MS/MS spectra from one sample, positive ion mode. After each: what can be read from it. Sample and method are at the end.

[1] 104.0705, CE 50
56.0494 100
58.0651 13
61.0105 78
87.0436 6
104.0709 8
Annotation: Neutral losses: CH2O2 to 58.0651. C4H10NO2+; most likely C4H9NO2 as [M+H]+. No structure assigned. RT 9.4 min.
Candidates for C4H9NO2 [M+H]+, with the chance of each: (3-aminooxetan-3-yl)methanol, NC1(CO)COC1, p=0.11; not listed, p=0.89

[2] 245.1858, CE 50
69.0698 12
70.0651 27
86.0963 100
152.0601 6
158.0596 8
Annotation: Tentatively H-Leu-Ile-OH, CCC(C)C(NC(=O)C(N)CC(C)C)C(=O)O or a related isomer (C12H24N2O3, [M+H]+). RT 9.4 min.

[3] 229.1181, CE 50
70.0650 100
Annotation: Tentative composition C10H17N2O4+. Class: Carboxylic acids and derivatives. The spectrum may be mixed. RT 9.4 min.

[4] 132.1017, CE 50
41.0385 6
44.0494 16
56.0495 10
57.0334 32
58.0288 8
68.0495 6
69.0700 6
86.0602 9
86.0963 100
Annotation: Neutral losses: CH2O2 to 86.0963. [M+H]+ of C6H13NO2; probably Leucine, CC(C)CC(N)C(=O)O or a near isomer. RT 9.4 min.
Candidates for C6H13NO2 [M+H]+, with the chance of each: Leucine, CC(C)CC(N)C(=O)O, p=0.83; not listed, p=0.17

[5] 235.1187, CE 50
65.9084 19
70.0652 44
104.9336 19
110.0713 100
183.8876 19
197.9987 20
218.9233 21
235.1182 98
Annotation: [M+H]+ of C11H14N4O2; best candidate, uncertain: Cyclo(his-pro), O=C1C(Cc2cnc[nH]2)N=C(O)C2CCCN12. Class: Carboxylic acids and derivatives. RT 9.4 min.
Candidates for C11H14N4O2 [M+H]+, with the chance of each: Cyclo(his-pro), O=C1C(Cc2cnc[nH]2)N=C(O)C2CCCN12, p=0.59; not listed, p=0.41

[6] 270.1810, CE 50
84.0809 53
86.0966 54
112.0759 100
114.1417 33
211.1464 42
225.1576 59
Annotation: Tentative composition C13H24N3O3+. RT 9.4 min.

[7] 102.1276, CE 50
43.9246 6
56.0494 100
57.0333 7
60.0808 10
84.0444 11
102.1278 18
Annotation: C6H16N+; most likely C6H15N as [M+H]+. No structure assigned. The spectrum may be mixed. RT 9.4 min.

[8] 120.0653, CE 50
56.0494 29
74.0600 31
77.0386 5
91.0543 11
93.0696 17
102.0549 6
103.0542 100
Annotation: Neutral losses: CH2O2 to 74.0600, CH2O2 + H2O to 56.0494. Composition C4H10NO3+; not identified further. RT 9.4 min.

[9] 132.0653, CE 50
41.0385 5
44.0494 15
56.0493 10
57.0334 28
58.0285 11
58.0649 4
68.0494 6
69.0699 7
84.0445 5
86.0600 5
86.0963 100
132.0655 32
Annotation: Composition C5H10NO3+; not identified further. Much of the strong signal is not assigned to this ion. The spectrum may be mixed. RT 9.4 min.

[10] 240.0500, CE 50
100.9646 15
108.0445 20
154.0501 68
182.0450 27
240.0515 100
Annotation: Neutral losses: C3H2O3 to 154.0501. Tentative composition C10H10NO6+. RT 9.4 min.

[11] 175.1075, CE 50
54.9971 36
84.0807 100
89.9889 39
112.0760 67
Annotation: C7H15N2O3+; most likely C7H14N2O3 as [M+H]+. No structure assigned. Class: Carboxylic acids and derivatives. RT 9.4 min.
Candidates for C7H14N2O3 [M+H]+, with the chance of each: N-epsilon-Formyl-L-lysine, NC(CCCCNC=O)C(=O)O, p=0.31; not listed, p=0.69

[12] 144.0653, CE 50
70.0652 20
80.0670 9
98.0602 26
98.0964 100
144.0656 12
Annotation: C6H10NO3+; most likely C6H9NO3 as [M+H]+. No structure assigned. Much of the strong signal is not assigned to this ion. The spectrum may be mixed. RT 9.4 min.

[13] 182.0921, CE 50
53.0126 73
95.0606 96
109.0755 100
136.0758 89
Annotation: C8H12N3O2+; most likely C8H11N3O2 as [M+H]+. No structure assigned. The spectrum may be mixed. RT 9.4 min.

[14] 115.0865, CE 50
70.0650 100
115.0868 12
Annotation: Neutral losses: CH3NO to 70.0650. C5H11N2O+; most likely C5H10N2O as [M+H]+. No structure assigned. Class: Carboxylic acids and derivatives. RT 9.4 min.
Candidates for C5H10N2O [M+H]+, with the chance of each: prolinamide, NC(=O)C1CCCN1, p=0.25; 3-aminopiperidin-2-one, NC1CCCNC1=O, p=0.04; not listed, p=0.71

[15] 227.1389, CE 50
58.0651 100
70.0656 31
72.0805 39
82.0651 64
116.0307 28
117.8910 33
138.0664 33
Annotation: Tentative composition C11H19N2O3+. RT 9.4 min.

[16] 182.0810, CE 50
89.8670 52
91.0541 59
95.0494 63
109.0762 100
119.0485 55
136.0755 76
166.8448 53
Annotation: Neutral losses: CH2O2 to 136.0755. Likely Tyrosine, NC(Cc1ccc(O)cc1)C(=O)O (C9H11NO3, [M+H]+). Class: Carboxylic acids and derivatives. RT 9.4 min.
Candidates for C9H11NO3 [M+H]+, with the chance of each: Tyrosine, NC(Cc1ccc(O)cc1)C(=O)O, p=0.86; not listed, p=0.14

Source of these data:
Organism: Escherichia coli
Instrument: Thermo Orbitrap Exploris 240
Dose: 4x MIC
Material: culture supernatant
Strain: clinical isolate
Time: 4 h
Title: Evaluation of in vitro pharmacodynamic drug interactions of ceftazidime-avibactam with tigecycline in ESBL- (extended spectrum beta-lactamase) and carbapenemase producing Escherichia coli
